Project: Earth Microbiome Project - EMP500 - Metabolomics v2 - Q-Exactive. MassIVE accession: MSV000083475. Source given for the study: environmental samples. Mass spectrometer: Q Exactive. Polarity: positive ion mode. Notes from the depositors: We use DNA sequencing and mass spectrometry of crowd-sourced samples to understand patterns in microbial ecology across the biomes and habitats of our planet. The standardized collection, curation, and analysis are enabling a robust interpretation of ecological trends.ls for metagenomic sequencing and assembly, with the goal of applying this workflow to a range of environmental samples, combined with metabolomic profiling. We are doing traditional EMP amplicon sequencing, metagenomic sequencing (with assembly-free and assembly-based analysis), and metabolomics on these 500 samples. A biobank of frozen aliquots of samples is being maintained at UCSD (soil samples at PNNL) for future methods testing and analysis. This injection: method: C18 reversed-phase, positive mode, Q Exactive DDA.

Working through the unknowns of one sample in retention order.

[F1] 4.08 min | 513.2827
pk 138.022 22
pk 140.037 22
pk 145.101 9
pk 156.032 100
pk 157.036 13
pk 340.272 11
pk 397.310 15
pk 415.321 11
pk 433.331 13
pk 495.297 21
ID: Tentative composition C30H41O7+. This scan alone may not settle the call. Some main peaks are unassigned, so the spectrum may be mixed.

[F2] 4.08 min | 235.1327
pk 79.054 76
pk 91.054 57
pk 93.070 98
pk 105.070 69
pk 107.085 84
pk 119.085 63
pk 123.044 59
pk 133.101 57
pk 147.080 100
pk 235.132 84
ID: Low-mass fragments fit 123.044 C7H7O2+, 119.085 C9H11+, 107.085 C8H11+, 105.070 C8H9+, 93.070 C7H9+, 91.054 C7H7+, 79.054 C6H7+. Commonly read as 91.054 (benzyl or tropylium), though other structures fit.

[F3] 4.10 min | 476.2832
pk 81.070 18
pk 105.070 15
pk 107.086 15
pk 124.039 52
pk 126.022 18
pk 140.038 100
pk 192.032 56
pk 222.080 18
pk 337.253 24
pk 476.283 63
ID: Tentative composition C27H42NO4S+. (p = 0.53).
Annotated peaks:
- 81.070 C6H9+
- 105.070 C8H9+
- 107.086 C8H11+
- 124.039 C6H6NO2+
- 126.022 C2H8NO3S+
- 140.038 C3H10NO3S+
- 192.032 C6H10NO4S+
- 222.080 C8H16NO4S+
- 337.253 C24H33O+
- 476.283 precursor

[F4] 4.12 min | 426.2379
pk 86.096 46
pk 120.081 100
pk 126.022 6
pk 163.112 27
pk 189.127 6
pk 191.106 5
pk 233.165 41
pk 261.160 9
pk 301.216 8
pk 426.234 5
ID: [M+H]+ of C24H31N3O4; a weak lead is Leu-Phe-Phe, CC(C)CC(N)C(=O)NC(Cc1ccccc1)C(=O)NC(Cc1ccccc1)C(=O)O or something close to it. Class: Polypeptides. (p = 0.52).
Annotated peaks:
- 86.096 C5H12N+
- 120.081 C8H10N+
- 163.112 C11H15O+
- 189.127 C13H17O+
- 191.106 C12H15O2+
- 233.165 C14H21N2O+
- 261.160 C15H21N2O2+
- 301.216 C20H29O2+
Ranked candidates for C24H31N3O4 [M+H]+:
- Phe-Leu-Phe, CC(C)CC(NC(=O)C(N)Cc1ccccc1)C(=O)NC(Cc1ccccc1)C(=O)O (0.25)
- Leu-Phe-Phe, CC(C)CC(N)C(=O)NC(Cc1ccccc1)C(=O)NC(Cc1ccccc1)C(=O)O (0.14)
- Phe-Phe-Leu, CC(C)CC(NC(=O)C(Cc1ccccc1)NC(=O)C(N)Cc1ccccc1)C(=O)O (0.04)
- Phe-Ile-Phe, CCC(C)C(NC(=O)C(N)Cc1ccccc1)C(=O)NC(Cc1ccccc1)C(=O)O (0.03)
- not listed (0.54)

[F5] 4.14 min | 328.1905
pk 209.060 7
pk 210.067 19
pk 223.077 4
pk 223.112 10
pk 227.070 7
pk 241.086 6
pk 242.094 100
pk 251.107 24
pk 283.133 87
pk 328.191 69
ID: Tentative composition C20H26NO3+. (p = 0.54).
Annotated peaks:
- 210.067 C14H10O2+•
- 223.112 C16H15O+
- 227.070 C14H11O3+
- 241.086 C15H13O3+ (loss of C5H13N)
- 242.094 C15H14O3+•
- 251.107 C17H15O2+ (loss of C3H11NO)
- 283.133 C18H19O3+ (loss of C2H7N)
- 328.191 precursor

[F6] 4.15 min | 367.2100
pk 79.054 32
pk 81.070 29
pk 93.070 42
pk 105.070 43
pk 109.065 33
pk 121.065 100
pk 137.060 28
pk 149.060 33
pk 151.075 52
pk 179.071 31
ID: Low-mass fragments fit 151.075 C9H11O2+, 121.065 C8H9O+, 109.065 C7H9O+, 105.070 C8H9+, 93.070 C7H9+, 81.070 C6H9+, 79.054 C6H7+.

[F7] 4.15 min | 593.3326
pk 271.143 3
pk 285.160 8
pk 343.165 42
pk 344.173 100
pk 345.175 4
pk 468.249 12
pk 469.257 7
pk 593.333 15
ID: Likely formula C33H44N4O6 ([M+H]+, ion C33H45N4O6+). Class: Tetrapyrroles and derivatives. (p = 0.74).
Annotated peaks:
- 285.160 C17H21N2O2+
- 343.165 C19H23N2O4+
- 344.173 C19H24N2O4+•
- 468.249 C26H34N3O5+
- 593.333 precursor
Ranked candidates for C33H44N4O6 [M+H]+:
- CCC1=C(C)C(Cc2[nH]c(C=C3N=C(CC4NC(=O)C(C)C4CC)C(C)=C3CCC(=O)O)c(CCC(=O)O)c2C)NC1=O (in silico) (0.16)
- not listed (0.84)

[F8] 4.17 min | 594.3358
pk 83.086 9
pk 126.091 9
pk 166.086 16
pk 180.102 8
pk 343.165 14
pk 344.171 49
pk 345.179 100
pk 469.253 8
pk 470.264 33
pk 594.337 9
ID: Low-mass fragments fit 166.086 C9H12NO2+, 126.091 C7H12NO+, 83.086 C6H11+.

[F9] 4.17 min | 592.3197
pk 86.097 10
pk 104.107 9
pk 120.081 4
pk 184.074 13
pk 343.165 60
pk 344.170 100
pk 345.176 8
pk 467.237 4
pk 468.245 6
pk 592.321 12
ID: Low-mass fragments fit 104.107 C5H14NO+, 86.097 C5H12N+.

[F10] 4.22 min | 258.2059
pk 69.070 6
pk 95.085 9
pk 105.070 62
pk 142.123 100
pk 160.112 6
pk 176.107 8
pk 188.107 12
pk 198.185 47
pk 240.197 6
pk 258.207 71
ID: Tentative composition C14H28NO3+. (p = 0.57).
Annotated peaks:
- 69.070 C5H9+
- 95.085 C7H11+
- 105.070 C8H9+
- 142.123 C8H16NO+
- 160.112 C11H14N+ (loss of C3H14O3)
- 198.185 C12H24NO+ (loss of C2H4O2)
- 240.197 C14H26NO2+ (loss of H2O)
- 258.207 precursor

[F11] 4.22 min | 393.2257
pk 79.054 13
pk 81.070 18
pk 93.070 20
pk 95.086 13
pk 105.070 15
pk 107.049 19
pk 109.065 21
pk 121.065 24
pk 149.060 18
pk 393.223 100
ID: Low-mass fragments fit 121.065 C8H9O+, 109.065 C7H9O+, 107.049 C7H7O+, 105.070 C8H9+, 95.086 C7H11+, 93.070 C7H9+, 81.070 C6H9+, 79.054 C6H7+. Ranked ion formulas (unconfirmed): C20H34NaO6+ 0.17.

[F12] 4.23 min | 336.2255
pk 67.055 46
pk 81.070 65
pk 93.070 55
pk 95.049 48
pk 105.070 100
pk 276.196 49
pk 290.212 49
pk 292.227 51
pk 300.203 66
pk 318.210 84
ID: Neutral losses: 2 H2O to 300.203. Low-mass fragments fit 105.070 C8H9+, 95.049 C6H7O+, 93.070 C7H9+, 81.070 C6H9+, 67.055 C5H7+.

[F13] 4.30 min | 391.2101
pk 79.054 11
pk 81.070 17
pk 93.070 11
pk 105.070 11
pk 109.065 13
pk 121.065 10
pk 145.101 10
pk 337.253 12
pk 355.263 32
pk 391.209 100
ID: Low-mass fragments fit 121.065 C8H9O+, 109.065 C7H9O+, 105.070 C8H9+, 93.070 C7H9+, 81.070 C6H9+, 79.054 C6H7+.

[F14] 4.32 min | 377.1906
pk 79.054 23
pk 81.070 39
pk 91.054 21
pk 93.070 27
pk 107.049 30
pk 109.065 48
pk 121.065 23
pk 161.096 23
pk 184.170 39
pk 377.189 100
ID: Low-mass fragments fit 121.065 C8H9O+, 109.065 C7H9O+, 107.049 C7H7O+, 93.070 C7H9+, 91.054 C7H7+, 81.070 C6H9+, 79.054 C6H7+. Commonly read as 91.054 (benzyl or tropylium), though other structures fit.

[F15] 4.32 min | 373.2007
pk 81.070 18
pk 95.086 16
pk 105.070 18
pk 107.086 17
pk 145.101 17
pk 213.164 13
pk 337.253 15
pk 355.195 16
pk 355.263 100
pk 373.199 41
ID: The ion is C22H29O5+. This ion alone may not settle the call. (p = 0.90).
Annotated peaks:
- 81.070 C6H9+
- 95.086 C7H11+
- 105.070 C8H9+
- 107.086 C8H11+
- 213.164 C16H21+
- 373.199 precursor

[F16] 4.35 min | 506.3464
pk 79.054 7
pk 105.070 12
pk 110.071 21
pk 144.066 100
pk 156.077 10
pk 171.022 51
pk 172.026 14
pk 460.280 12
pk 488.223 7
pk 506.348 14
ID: Low-mass fragments fit 156.077 C6H10N3O2+, 144.066 C6H10NO3+, 110.071 C5H8N3+, 105.070 C8H9+, 79.054 C6H7+. Commonly read as 110.071 (histidine immonium), though other structures fit.

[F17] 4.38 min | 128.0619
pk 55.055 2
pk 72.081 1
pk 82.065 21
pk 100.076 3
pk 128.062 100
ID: No annotation.

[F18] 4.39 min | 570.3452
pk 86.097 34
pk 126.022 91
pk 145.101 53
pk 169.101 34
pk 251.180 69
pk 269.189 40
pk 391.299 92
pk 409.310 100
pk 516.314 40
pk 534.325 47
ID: Tentative composition C30H52NO7S+. Class: Steroids and steroid derivatives. (p = 0.55).
Annotated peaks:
- 86.097 C5H12N+
- 126.022 C2H8NO3S+
- 169.101 C13H13+
- 251.180 C19H23+
- 269.189 C19H25O+
- 391.299 C28H39O+
- 409.310 C28H41O2+
- 516.314 C30H46NO4S+ (loss of 3 H2O)
- 534.325 C30H48NO5S+ (loss of 2 H2O)

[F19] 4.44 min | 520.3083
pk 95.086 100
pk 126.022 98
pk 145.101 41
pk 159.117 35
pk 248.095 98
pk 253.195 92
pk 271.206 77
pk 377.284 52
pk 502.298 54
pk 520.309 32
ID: Tentative composition C29H46NO5S+. This ion alone may not settle the call. (p = 0.70).
Annotated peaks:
- 95.086 C7H11+
- 126.022 C2H8NO3S+
- 159.117 C12H15+
- 248.095 C10H18NO4S+
- 253.195 C19H25+
- 271.206 C19H27O+
- 377.284 C27H37O+
- 502.298 C29H44NO4S+ (loss of H2O)
- 520.309 precursor

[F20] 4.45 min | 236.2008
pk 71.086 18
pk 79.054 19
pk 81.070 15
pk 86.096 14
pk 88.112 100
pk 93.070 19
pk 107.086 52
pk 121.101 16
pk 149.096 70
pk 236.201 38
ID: A weak lead: FA 10:3 amide of 2-methylbutylamine, C15H25NO, [M+H]+. (p = 0.55).
Annotated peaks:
- 71.086 C5H11+
- 79.054 C6H7+
- 81.070 C6H9+
- 86.096 C5H12N+
- 88.112 C5H14N+
- 93.070 C7H9+
- 107.086 C8H11+
- 121.101 C9H13+
- 149.096 C10H13O+ (loss of C5H13N)
- 236.201 precursor

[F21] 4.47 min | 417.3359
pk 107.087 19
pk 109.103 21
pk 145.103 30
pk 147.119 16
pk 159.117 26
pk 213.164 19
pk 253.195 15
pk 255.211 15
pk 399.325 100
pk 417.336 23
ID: The ion is C27H45O3+. This scan alone may not settle the call. (p = 0.98).
Annotated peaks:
- 159.117 C12H15+
- 213.164 C16H21+
- 255.211 C19H27+
- 399.325 C27H43O2+ (loss of H2O)
- 417.336 precursor

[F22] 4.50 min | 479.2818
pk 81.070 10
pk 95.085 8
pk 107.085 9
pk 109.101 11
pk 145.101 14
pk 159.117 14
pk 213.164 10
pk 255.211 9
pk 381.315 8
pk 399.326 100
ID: Likely formula C27H46O7S ([M+H-2H2O]+, ion C27H43O5S+). Class: Steroids and steroid derivatives. (p = 0.81).
Annotated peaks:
- 81.070 C6H9+
- 95.085 C7H11+
- 107.085 C8H11+
- 109.101 C8H13+
- 159.117 C12H15+
- 213.164 C16H21+
- 255.211 C19H27+
- 381.315 C27H41O+ (loss of H2O4S)
- 399.326 C27H43O2+ (loss of SO3)

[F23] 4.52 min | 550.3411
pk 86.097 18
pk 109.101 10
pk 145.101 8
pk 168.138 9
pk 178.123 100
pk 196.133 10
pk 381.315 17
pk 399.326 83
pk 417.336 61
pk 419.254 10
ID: Tentative composition C27H52NO8S+.

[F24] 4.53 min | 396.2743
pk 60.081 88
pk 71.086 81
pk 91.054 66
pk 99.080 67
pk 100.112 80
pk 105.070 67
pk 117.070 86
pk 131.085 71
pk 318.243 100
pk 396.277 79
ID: Ranked ion formulas (unconfirmed): C22H38NO5+ 0.88. Assuming C22H38NO5+: fragments: 318.243 C20H32NO2+, 117.070 C9H9+, 105.070 C8H9+, 99.080 C6H11O+, 91.054 C7H7+, 71.086 C5H11+.

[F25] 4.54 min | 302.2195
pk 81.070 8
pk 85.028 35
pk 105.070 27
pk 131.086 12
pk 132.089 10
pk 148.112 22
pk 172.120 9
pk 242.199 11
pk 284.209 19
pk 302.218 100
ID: The ion is C20H29O2+. What was isolated is the M+1 isotope of that ion.

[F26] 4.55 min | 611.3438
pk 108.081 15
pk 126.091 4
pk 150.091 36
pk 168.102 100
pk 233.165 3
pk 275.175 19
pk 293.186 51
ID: Tentative composition C33H47N4O7+. Class: Tetrapyrroles and derivatives. This scan alone may not settle the call. (p = 0.83).
Annotated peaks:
- 108.081 C7H10N+
- 126.091 C7H12NO+
- 150.091 C9H12NO+
- 168.102 C9H14NO2+
- 275.175 C16H23N2O2+
- 293.186 C16H25N2O3+

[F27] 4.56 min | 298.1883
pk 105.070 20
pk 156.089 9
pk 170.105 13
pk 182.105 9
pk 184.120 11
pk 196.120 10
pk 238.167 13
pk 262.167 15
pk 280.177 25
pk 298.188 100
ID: The ion is C20H25O2+. What was isolated is the M+1 isotope of that ion.

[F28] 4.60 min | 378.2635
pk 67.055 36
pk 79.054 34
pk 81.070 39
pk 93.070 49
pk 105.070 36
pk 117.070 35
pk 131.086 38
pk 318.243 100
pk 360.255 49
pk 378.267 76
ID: Neutral losses: C2H4O2 to 318.243. Low-mass fragments fit 117.070 C9H9+, 105.070 C8H9+, 93.070 C7H9+, 81.070 C6H9+, 79.054 C6H7+, 67.055 C5H7+.

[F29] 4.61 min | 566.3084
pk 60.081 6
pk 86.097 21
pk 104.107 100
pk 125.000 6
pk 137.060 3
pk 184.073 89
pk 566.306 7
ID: Tentative composition C26H49NO10P+. (p = 0.63).
Annotated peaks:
- 60.081 C3H10N+
- 86.097 C5H12N+
- 104.107 C5H14NO+
- 125.000 C2H6O4P+
- 184.073 C5H15NO4P+
- 566.306 precursor

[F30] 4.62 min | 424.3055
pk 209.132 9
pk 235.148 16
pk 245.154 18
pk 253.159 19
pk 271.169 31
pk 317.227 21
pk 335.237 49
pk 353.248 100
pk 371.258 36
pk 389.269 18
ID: [M+NH4]+ of C24H38O5; best candidate, uncertain: 7-Ketodeoxycholic acid, CC(CCC(=O)O)C1CCC2C3C(=O)CC4CC(O)CCC4(C)C3CC(O)C12C. Class: Steroids and steroid derivatives. (p = 0.66).
Annotated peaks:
- 209.132 C16H17+
- 335.237 C24H31O+ (loss of H11NO4)
- 353.248 C24H33O2+ (loss of H9NO3)
- 371.258 C24H35O3+ (loss of 2 H2O + NH3)
- 389.269 C24H37O4+ (loss of H2O + NH3)
Ranked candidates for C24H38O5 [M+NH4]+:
- 7-Ketodeoxycholic acid, CC(CCC(=O)O)C1CCC2C3C(=O)CC4CC(O)CCC4(C)C3CC(O)C12C (0.66)
- not listed (0.34)
